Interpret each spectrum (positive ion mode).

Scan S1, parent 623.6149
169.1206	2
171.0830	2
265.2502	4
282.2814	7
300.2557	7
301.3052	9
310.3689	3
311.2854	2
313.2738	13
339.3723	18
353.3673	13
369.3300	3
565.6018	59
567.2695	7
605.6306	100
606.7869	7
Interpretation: Reads as inorganic or metal-containing ion. This scan alone may not settle the call. (p = 0.70). Observed at 60.0 min.

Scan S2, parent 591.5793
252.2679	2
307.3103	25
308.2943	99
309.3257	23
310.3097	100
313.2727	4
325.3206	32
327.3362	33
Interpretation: [M+H]+ of C38H74N2O2; a weak lead is N-[2-[[(Z)-octadec-9-enoyl]amino]ethyl]octadecanamide, CCCCCCCCC=CCCCCCCCC(=O)NCCNC(=O)CCCCCCCCCCCCCCCCC or something close to it. (p = 0.64). Observed at 60.7 min.
Peaks:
327.3362 = C20H43N2O+
325.3206 = C20H41N2O+
310.3097 = C20H40NO+
309.3257 = C20H41N2+
308.2943 = C20H38NO+
307.3103 = C20H39N2+
Possible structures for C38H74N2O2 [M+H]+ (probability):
N-[2-[[(Z)-octadec-9-enoyl]amino]ethyl]octadecanamide, CCCCCCCCC=CCCCCCCCC(=O)NCCNC(=O)CCCCCCCCCCCCCCCCC: 64%
none of these: 36%

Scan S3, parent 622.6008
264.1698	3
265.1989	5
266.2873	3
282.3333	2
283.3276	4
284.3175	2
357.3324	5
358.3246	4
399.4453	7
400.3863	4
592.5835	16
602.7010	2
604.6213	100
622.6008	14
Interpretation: Reads as inorganic or metal-containing ion. This scan alone may not settle the call. (p = 0.78). Observed at 60.4 min.

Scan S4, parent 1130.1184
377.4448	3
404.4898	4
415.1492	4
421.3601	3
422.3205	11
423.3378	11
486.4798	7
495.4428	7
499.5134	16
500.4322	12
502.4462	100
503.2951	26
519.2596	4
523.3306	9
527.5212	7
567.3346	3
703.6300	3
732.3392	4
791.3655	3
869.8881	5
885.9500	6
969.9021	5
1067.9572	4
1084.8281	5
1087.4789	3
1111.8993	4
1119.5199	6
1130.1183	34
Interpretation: [2M+H]+ of C36H72N2O2; a weak lead is N-[2-(hexadecanoylamino)ethyl]octadecanamide, CCCCCCCCCCCCCCCCCC(=O)NCCNC(=O)CCCCCCCCCCCCCCC or something close to it. Another ion of the same compound would help confirm this. (p = 0.65). Observed at 60.1 min.
Peaks:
1130.1183 = precursor
869.8881 = C57H113N4O+
500.4322 = C32H56N2O2+•
423.3378 = C28H43N2O+

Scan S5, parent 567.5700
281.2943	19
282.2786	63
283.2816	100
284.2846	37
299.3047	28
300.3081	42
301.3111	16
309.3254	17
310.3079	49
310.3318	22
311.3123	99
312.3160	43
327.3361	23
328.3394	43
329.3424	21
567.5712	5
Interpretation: Composition C36H73N2O2+; not identified further. What was isolated is the M+2 isotope of that ion. Observed at 60.1 min.

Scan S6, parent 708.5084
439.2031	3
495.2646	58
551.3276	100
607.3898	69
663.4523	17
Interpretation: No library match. Tentative formulas, best first: C44H71NO4P+ 0.14. Precursor loses C2H7N to 663.4523. Observed at 60.6 min.

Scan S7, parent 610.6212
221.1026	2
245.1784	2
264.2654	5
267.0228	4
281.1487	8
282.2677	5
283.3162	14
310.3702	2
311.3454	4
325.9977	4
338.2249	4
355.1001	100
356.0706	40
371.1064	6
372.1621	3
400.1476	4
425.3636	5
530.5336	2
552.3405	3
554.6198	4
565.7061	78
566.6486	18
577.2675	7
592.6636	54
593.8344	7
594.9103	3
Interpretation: Reads as siloxane background ion. This scan alone may not settle the call. (p = 0.93). Observed at 60.1 min.

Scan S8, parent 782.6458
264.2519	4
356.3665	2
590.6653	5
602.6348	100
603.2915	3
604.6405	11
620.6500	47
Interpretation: Composition C46H88NO8+; not identified further. This scan alone may not settle the call. (p = 0.98). Observed at 60.3 min.

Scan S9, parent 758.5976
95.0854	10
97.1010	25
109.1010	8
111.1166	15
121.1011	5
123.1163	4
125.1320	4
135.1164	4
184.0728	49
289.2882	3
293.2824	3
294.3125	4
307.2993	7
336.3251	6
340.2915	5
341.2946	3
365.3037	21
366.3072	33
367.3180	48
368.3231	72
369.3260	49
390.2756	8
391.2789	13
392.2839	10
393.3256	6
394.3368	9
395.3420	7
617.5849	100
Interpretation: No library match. No confident formula. Low-mass fragments fit 111.1166 C8H15+, 109.1010 C8H13+, 97.1010 C7H13+, 95.0854 C7H11+. Observed at 60.4 min.

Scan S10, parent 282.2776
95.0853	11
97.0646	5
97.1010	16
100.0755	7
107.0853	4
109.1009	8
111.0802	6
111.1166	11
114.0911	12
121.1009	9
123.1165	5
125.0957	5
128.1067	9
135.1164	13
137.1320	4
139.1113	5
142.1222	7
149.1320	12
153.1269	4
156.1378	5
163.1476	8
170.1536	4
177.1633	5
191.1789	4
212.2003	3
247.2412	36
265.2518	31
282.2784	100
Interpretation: Tentatively the lipid FA 18:1 amide (C18H35NO, [M+H]+). (p = 0.53). Observed at 60.7 min.
Peaks:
282.2784 = precursor
265.2518 = C18H33O+ (NH3 lost)
247.2412 = C18H31+ (H2O + NH3 lost)
212.2003 = C13H26NO+ (C5H10 lost)
170.1536 = C10H20NO+
156.1378 = C9H18NO+
153.1269 = C10H17O+
149.1320 = C11H17+
142.1222 = C8H16NO+
139.1113 = C9H15O+
137.1320 = C10H17+
135.1164 = C10H15+
128.1067 = C7H14NO+
125.0957 = C8H13O+
123.1165 = C9H15+
121.1009 = C9H13+
114.0911 = C6H12NO+
111.1166 = C8H15+
111.0802 = C7H11O+
109.1009 = C8H13+
107.0853 = C8H11+
100.0755 = C5H10NO+
97.1010 = C7H13+
97.0646 = C6H9O+
95.0853 = C7H11+

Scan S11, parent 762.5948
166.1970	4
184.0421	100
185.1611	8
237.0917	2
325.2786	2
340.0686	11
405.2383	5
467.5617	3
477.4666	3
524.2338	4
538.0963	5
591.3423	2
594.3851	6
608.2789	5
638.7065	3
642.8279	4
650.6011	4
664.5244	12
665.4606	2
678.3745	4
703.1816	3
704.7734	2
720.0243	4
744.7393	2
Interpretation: Tentative composition C42H85NO8P+. This scan alone may not settle the call. Observed at 60.6 min.

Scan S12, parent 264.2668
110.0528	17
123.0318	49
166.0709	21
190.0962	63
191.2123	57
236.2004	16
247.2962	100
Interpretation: Tentative composition C18H34N+. Another ion of the same compound would help confirm this. Observed at 60.4 min.

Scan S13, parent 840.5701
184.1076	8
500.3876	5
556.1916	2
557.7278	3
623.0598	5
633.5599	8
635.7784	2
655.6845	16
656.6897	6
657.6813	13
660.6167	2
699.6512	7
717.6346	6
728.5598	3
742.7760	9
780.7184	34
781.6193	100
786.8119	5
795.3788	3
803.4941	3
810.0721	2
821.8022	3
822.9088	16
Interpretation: Tentative composition C46H83NO10P+. Observed at 60.6 min.

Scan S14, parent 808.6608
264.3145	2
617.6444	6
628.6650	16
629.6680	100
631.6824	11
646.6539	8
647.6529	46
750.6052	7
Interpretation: Composition C48H90NO8+; not identified further. This scan alone may not settle the call. Observed at 60.1 min.

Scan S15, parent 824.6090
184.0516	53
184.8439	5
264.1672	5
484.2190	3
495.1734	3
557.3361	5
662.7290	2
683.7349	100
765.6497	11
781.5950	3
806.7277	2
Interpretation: Composition C47H87NO8P+; not identified further. This scan alone may not settle the call. Observed at 60.1 min.

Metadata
Organism or sample type: Mus musculus
MS platform: LTQ Orbitrap Velos
Preparation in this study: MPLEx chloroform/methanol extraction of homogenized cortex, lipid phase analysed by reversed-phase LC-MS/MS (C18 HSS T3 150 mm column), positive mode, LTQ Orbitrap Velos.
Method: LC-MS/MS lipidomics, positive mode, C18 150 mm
Time: 4 days
Treatment: wild-type West Nile virus
Extract: MPLEx chloroform/methanol, lipid phase
Material: brain cortex
Strain: C57BL/6J
Data set: Mouse cortex lipidome response to West Nile Virus
Tags: omics, lipidomics, WNV
